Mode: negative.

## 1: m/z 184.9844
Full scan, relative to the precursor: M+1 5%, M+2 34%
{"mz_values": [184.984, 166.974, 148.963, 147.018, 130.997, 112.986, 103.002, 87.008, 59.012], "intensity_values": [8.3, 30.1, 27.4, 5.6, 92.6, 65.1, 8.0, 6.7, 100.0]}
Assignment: Neutral losses: H2O to 166.974, 2 H2O to 148.963. Fragments with one fitting formula: 103.002 C3H3O4-, 87.008 C3H3O3-, 59.012 C2H3O2-. Candidate ion formulas, none certain: C4H6ClO6- (score 0.36, explains 95%). Elutes at 213 s. Collision energy 30.

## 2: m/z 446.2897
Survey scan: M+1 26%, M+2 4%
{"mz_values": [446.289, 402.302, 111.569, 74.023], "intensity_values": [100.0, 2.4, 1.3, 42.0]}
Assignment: Ion formula probably C26H40NO5-. Elutes at 230 s. Collision energy 30.
Possible structures for C26H41NO5 [M-H]- (probability): 7-oxo-glycolithocholate, CC(CCC(=O)NCC(=O)O)C1CCC2C3C(=O)CC4CC(O)CCC4(C)C3CCC12C: 0.21; CC(CCC(=O)NCC(=O)O)C1CCC2C3CCC4CC(=O)CCC4(C)C3CC(O)C12C (in silico): 0.04; none of these: 0.75
Peak formulas, by exact mass: 74.023: C2H4NO2-; 402.302: C25H40NO3- (CO2 lost); 446.289: precursor

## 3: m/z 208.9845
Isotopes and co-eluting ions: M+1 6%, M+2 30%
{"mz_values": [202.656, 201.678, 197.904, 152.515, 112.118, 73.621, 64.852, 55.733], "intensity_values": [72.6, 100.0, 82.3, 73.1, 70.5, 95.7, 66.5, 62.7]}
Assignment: The ion is C6H6ClO6-. This ion alone may not settle the call. Some main peaks are unassigned, so the spectrum may be mixed. Elutes at 183 s. Collision energy 30.

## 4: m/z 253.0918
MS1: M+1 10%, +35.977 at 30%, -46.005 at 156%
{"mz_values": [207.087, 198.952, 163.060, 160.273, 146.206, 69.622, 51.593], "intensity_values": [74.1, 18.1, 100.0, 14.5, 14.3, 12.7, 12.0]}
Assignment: The ion is C9H17O8-. Elutes at 191 s. Collision energy 30.
Peak formulas, by exact mass: 163.060: C6H11O5- (C3H6O3 lost); 207.087: C8H15O6- (CH2O2 lost)

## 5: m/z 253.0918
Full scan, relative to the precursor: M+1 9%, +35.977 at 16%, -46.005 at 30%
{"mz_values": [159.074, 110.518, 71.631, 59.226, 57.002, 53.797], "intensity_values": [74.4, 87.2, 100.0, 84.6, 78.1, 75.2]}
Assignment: Ion formula probably C9H17O8-. This scan alone may not settle the call. Some main peaks are unassigned, so the spectrum may be mixed. Elutes at 220 s. Collision energy 30.

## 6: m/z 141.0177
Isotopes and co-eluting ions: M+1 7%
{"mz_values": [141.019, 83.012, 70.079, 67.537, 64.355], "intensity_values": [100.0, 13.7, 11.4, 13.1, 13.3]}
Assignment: Ion formula probably C6H5O4-. This ion alone may not settle the call. Elutes at 211 s. Collision energy 30.

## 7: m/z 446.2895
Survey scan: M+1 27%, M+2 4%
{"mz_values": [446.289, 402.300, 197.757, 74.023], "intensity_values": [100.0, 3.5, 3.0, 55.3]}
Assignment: Ion formula probably C26H40NO5-. Elutes at 227 s. Collision energy 30.
Possible structures for C26H41NO5 [M-H]- (probability): 7-oxo-glycolithocholate, CC(CCC(=O)NCC(=O)O)C1CCC2C3C(=O)CC4CC(O)CCC4(C)C3CCC12C: 0.21; CC(CCC(=O)NCC(=O)O)C1CCC2C3CCC4CC(=O)CCC4(C)C3CC(O)C12C (in silico): 0.04; none of these: 0.75
Peak formulas, by exact mass: 74.023: C2H4NO2-; 402.300: C25H40NO3- (CO2 lost); 446.289: precursor

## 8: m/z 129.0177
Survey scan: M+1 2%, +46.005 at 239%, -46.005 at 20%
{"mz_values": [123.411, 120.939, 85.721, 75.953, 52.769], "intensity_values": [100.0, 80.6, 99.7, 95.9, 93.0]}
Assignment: Ion formula probably C5H5O4-. This ion alone may not settle the call. Some main peaks are unassigned, so the spectrum may be mixed. Elutes at 216 s. Collision energy 30.

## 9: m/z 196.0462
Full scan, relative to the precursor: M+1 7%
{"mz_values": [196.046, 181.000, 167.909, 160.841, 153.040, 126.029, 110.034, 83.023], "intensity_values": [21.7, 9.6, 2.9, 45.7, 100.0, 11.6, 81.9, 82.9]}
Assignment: Neutral losses: HNCO to 153.040. Candidate ion formulas, none certain: C6H6N5O3- (score 0.88, explains 73%). If right, neutral C6H7N5O3, [M-H]-. If C6H6N5O3-: main product ions: 153.040 C5H5N4O2-, 126.029 C4H4N3O2-, 110.034 C4H4N3O-, 83.023 C3H3N2O-. Elutes at 202 s. Collision energy 30.

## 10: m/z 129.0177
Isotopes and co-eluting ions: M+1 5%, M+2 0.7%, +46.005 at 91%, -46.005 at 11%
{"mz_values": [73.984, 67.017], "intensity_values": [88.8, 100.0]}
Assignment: The ion is C5H5O4-. May be an in-source fragment. Elutes at 196 s. Collision energy 30.
Peak formulas, by exact mass: 67.017: C4H3O- (CH2O3 lost)

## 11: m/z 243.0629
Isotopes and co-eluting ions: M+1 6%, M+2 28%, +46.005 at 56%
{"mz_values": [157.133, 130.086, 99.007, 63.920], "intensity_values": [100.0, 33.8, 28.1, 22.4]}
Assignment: The ion is C8H16ClO6-. This ion alone may not settle the call. Some main peaks are unassigned, so the spectrum may be mixed. Elutes at 186 s. Collision energy 30.

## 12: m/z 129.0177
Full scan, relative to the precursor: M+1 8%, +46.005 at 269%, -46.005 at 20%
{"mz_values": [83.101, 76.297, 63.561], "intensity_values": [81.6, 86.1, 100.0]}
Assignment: Ion formula probably C5H5O4-. This ion alone may not settle the call. Some main peaks are unassigned, so the spectrum may be mixed. Elutes at 227 s. Collision energy 30.

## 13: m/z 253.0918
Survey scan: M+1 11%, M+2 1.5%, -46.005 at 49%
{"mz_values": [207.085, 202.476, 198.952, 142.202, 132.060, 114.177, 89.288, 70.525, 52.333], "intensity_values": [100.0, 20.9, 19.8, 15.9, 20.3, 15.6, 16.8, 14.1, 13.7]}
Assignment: Ion formula probably C9H17O8-. Some main peaks are unassigned, so the spectrum may be mixed. Elutes at 227 s. Collision energy 30.

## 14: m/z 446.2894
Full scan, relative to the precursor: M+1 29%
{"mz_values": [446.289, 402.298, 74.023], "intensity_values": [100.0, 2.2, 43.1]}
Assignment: Ion formula probably C26H40NO5-. Elutes at 197 s. Collision energy 30.
Possible structures for C26H41NO5 [M-H]- (probability): 7-oxo-glycolithocholate, CC(CCC(=O)NCC(=O)O)C1CCC2C3C(=O)CC4CC(O)CCC4(C)C3CCC12C: 0.21; CC(CCC(=O)NCC(=O)O)C1CCC2C3CCC4CC(=O)CCC4(C)C3CC(O)C12C (in silico): 0.04; none of these: 0.75
Peak formulas, by exact mass: 74.023: C2H4NO2-; 402.298: C25H40NO3- (CO2 lost); 446.289: precursor

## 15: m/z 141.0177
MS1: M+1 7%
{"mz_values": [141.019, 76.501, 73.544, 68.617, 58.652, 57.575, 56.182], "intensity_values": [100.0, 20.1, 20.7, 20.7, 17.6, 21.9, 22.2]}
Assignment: Ion formula probably C6H5O4-. This ion alone may not settle the call. Some main peaks are unassigned, so the spectrum may be mixed. Elutes at 214 s. Collision energy 30.

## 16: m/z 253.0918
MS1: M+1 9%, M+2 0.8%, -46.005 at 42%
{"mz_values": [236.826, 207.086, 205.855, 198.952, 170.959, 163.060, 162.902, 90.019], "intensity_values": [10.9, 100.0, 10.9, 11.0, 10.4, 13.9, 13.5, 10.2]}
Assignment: Ion formula probably C9H17O8-. This scan alone may not settle the call. Elutes at 223 s. Collision energy 30.
Peak formulas, by exact mass: 163.060: C6H11O5- (C3H6O3 lost); 207.086: C8H15O6- (CH2O2 lost)

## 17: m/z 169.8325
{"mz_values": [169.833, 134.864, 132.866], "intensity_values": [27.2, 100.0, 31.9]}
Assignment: Reads as inorganic or metal-containing ion. This scan alone may not settle the call. Elutes at 187 s. Collision energy 30.

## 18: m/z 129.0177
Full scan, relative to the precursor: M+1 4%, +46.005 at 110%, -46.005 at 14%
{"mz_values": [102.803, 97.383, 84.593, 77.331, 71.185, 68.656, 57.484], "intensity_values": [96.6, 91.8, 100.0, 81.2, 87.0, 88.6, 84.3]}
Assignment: Ion formula probably C5H5O4-. This ion alone may not settle the call. Some main peaks are unassigned, so the spectrum may be mixed. Elutes at 213 s. Collision energy 30.

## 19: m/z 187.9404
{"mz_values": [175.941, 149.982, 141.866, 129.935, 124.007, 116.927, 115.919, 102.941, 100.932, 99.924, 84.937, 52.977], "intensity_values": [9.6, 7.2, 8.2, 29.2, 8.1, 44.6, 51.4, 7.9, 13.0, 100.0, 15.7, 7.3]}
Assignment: Reads as inorganic or metal-containing ion. Elutes at 209 s. Collision energy 30.

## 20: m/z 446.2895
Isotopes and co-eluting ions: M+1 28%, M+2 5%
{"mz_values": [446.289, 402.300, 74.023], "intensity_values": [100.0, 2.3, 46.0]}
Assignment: Ion formula probably C26H40NO5-. Elutes at 191 s. Collision energy 30.
Possible structures for C26H41NO5 [M-H]- (probability): 7-oxo-glycolithocholate, CC(CCC(=O)NCC(=O)O)C1CCC2C3C(=O)CC4CC(O)CCC4(C)C3CCC12C: 0.21; CC(CCC(=O)NCC(=O)O)C1CCC2C3CCC4CC(=O)CCC4(C)C3CC(O)C12C (in silico): 0.04; none of these: 0.75
Peak formulas, by exact mass: 74.023: C2H4NO2-; 402.300: C25H40NO3- (CO2 lost); 446.289: precursor

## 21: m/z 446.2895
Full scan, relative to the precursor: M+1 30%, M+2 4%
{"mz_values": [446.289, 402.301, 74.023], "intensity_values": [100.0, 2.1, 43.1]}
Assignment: Ion formula probably C26H40NO5-. Elutes at 193 s. Collision energy 30.
Possible structures for C26H41NO5 [M-H]- (probability): 7-oxo-glycolithocholate, CC(CCC(=O)NCC(=O)O)C1CCC2C3C(=O)CC4CC(O)CCC4(C)C3CCC12C: 0.21; CC(CCC(=O)NCC(=O)O)C1CCC2C3CCC4CC(=O)CCC4(C)C3CC(O)C12C (in silico): 0.04; none of these: 0.75
Peak formulas, by exact mass: 74.023: C2H4NO2-; 402.301: C25H40NO3- (CO2 lost); 446.289: precursor

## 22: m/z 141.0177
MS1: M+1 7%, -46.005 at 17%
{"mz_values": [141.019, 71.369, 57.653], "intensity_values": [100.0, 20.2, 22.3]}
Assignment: Ion formula probably C6H5O4-. This ion alone may not settle the call. Elutes at 207 s. Collision energy 30.

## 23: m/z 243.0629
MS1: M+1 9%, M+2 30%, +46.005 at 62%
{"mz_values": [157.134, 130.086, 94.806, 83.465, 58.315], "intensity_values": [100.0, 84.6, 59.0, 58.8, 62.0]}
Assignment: The ion is C8H16ClO6-. This ion alone may not settle the call. Some main peaks are unassigned, so the spectrum may be mixed. Elutes at 189 s. Collision energy 30.

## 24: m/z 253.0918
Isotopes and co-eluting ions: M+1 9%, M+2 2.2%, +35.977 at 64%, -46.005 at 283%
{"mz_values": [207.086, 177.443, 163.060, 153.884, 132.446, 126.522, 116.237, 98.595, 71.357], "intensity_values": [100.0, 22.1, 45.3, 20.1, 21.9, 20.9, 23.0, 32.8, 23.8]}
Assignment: The ion is C9H17O8-. Some main peaks are unassigned, so the spectrum may be mixed. Elutes at 194 s. Collision energy 30.

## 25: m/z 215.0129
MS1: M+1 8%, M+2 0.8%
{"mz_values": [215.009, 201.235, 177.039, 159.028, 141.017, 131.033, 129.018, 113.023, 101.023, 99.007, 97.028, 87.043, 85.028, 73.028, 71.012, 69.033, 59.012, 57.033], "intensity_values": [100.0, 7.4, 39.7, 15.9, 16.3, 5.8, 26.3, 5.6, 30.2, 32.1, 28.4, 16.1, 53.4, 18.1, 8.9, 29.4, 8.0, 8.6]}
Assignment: Fragments with one fitting formula: 73.028 C3H5O2-, 71.012 C3H3O2-, 59.012 C2H3O2-, 57.033 C3H5O-. Elutes at 207 s. Collision energy 30.

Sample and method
Organism: Homo sapiens
Mass spectrometer: Thermo Q Exactive Plus Orbitrap
Study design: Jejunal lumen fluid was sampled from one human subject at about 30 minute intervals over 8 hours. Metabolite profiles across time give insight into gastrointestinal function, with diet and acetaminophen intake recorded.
Run details: method: HILIC, negative mode; material: jejunum lumen supernatant; time: time point 5; factor: Time point 5
Project: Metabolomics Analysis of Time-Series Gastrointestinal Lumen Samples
